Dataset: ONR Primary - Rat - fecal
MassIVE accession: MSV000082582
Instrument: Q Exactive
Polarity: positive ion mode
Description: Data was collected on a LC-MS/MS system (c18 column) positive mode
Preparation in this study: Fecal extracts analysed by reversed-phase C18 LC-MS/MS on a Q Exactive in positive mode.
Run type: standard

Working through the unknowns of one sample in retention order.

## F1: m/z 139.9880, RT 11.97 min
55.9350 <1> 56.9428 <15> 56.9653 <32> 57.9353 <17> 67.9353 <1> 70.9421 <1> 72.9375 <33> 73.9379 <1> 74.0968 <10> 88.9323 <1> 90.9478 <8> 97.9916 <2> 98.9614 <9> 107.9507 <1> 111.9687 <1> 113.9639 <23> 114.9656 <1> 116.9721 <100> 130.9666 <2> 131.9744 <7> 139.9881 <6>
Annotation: Likely inorganic or metal-containing ion.

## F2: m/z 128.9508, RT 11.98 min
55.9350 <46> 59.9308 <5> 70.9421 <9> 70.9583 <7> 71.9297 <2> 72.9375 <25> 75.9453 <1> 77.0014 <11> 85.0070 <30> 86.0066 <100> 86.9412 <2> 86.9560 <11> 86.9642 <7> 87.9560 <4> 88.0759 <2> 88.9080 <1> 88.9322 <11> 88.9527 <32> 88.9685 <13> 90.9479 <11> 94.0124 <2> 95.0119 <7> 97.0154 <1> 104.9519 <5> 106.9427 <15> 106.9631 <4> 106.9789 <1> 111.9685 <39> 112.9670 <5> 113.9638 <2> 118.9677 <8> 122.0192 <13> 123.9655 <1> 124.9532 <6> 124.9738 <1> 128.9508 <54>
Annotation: Likely inorganic or metal-containing ion.

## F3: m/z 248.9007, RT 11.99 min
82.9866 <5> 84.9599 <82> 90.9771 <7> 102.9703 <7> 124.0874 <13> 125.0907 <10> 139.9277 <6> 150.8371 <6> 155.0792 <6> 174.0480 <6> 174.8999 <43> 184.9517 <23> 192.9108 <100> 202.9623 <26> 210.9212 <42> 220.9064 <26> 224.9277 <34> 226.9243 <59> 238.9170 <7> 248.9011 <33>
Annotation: Likely inorganic or metal-containing ion.

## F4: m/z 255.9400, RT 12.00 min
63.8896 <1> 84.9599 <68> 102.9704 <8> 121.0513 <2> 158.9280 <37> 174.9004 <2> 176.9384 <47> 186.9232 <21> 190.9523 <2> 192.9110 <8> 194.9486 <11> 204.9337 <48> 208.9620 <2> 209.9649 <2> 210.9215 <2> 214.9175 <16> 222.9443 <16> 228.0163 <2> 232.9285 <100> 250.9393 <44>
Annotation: Likely inorganic or metal-containing ion.

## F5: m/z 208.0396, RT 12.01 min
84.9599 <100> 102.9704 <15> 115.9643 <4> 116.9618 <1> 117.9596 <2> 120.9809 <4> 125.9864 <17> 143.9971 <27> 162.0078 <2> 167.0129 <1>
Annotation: Likely calcium adduct ion: CaC7H10N3O2+.

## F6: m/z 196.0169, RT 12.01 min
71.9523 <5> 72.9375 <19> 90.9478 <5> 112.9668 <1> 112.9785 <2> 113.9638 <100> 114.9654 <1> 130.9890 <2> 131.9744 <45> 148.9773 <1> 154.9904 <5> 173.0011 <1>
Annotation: Likely inorganic or metal-containing ion.

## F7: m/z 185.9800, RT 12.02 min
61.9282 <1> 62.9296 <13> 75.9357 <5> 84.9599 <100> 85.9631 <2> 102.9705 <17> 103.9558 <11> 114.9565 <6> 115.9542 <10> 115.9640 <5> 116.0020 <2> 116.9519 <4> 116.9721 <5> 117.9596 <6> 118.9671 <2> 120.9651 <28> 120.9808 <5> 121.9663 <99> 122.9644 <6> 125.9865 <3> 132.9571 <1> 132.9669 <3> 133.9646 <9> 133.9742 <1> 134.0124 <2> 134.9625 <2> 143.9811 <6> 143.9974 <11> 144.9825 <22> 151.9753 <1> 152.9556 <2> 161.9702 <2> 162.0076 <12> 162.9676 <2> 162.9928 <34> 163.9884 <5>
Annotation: Likely inorganic or metal-containing ion.

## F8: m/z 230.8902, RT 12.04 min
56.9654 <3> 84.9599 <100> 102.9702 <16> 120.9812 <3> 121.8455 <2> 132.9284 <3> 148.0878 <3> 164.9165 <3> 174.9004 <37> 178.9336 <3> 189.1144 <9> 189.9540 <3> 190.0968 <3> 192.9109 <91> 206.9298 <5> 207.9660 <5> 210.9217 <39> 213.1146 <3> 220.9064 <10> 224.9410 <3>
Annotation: Likely inorganic or metal-containing ion.

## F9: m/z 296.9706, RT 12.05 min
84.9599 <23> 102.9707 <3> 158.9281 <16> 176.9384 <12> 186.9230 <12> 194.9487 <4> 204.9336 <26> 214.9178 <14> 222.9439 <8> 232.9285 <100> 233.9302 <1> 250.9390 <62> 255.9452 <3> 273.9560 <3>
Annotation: Likely inorganic or metal-containing ion.

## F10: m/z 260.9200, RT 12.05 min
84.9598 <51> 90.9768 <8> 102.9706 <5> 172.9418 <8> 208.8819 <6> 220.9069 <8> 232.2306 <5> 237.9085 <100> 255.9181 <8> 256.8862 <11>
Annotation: Likely inorganic or metal-containing ion.

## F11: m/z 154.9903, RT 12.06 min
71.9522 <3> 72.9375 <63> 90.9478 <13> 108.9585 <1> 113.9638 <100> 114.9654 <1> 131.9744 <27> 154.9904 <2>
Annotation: Likely inorganic or metal-containing ion.

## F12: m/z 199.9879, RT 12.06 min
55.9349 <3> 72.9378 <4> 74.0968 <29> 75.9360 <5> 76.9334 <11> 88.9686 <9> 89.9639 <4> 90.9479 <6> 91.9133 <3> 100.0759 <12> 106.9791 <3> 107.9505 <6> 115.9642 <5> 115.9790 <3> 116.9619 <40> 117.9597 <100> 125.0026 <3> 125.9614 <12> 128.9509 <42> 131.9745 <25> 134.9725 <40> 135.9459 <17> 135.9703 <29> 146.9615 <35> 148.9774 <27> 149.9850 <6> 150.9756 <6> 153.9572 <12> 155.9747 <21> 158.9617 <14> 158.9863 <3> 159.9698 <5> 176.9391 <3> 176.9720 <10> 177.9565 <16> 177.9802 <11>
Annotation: Likely inorganic or metal-containing ion.

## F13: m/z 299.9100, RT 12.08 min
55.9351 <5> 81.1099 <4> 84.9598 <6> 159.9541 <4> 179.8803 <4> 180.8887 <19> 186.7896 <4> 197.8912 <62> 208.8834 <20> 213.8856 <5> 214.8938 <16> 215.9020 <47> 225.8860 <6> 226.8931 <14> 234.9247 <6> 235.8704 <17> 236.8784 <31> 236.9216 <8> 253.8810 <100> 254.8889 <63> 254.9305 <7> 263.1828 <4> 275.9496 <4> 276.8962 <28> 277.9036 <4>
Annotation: Likely inorganic or metal-containing ion.

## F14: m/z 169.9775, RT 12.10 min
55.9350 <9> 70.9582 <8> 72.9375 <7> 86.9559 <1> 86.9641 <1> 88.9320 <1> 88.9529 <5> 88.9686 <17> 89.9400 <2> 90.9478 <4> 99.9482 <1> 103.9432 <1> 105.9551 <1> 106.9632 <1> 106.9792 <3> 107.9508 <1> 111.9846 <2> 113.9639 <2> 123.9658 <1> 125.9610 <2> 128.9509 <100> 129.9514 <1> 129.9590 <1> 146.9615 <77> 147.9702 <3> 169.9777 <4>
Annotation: Likely inorganic or metal-containing ion.

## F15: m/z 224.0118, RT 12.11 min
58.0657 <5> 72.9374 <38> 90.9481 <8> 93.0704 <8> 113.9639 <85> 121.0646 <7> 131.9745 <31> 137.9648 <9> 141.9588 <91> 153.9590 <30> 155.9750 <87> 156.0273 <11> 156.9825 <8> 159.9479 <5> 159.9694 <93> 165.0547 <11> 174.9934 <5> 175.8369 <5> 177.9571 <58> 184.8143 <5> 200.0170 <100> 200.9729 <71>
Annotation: Likely inorganic or metal-containing ion.

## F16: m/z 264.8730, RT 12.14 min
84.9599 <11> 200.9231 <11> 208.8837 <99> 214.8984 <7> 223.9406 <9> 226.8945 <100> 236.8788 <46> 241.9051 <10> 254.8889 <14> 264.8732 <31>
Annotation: Likely inorganic or metal-containing ion.
